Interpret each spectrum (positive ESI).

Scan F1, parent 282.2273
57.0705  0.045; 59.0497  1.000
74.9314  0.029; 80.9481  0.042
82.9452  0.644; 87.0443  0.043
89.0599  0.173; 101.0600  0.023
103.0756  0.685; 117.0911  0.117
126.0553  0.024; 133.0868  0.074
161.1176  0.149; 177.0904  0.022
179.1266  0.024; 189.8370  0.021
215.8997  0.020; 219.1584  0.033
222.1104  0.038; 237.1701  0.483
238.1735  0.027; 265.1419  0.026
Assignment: Best ion formula, uncertain: C13H32NO5+. tR 114 s.
Assigned peaks: 237.1701 = C11H25O5+; 133.0868 = C6H13O3+; 117.0911 = C6H13O2+; 103.0756 = C5H11O2+; 89.0599 = C4H9O2+; 87.0443 = C4H7O2+; 59.0497 = C3H7O+; 57.0705 = C4H9+

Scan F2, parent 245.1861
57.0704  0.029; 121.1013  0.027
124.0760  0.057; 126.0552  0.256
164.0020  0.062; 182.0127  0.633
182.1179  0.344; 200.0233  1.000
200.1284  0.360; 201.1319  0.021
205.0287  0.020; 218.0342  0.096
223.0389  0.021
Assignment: Best ion formula, uncertain: C12H25N2O3+. Much of the strong signal is not assigned to this ion. tR 115 s.

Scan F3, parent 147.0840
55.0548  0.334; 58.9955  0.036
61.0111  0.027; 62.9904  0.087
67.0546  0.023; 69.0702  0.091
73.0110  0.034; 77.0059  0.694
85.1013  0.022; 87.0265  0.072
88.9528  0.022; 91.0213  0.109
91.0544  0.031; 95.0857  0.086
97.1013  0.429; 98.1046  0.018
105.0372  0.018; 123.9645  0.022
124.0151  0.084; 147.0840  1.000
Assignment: C7H15OS+; most likely C7H14OS as [M+H]+. No structure assigned. tR 115 s.
Assigned peaks: 147.0840 = precursor; 97.1013 = C7H13+; 95.0857 = C7H11+; 91.0213 = C3H7OS+; 87.0265 = C4H7S+; 77.0059 = C2H5OS+; 73.0110 = C3H5S+; 69.0702 = C5H9+; 62.9904 = CH3OS+; 58.9955 = C2H3S+; 55.0548 = C4H7+

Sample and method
Source given for the study: environmental samples
Instrument: Q Exactive
Preparation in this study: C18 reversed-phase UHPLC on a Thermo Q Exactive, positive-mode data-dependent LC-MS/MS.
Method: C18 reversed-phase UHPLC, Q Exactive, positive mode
Title: EMP 500 Metabolomics
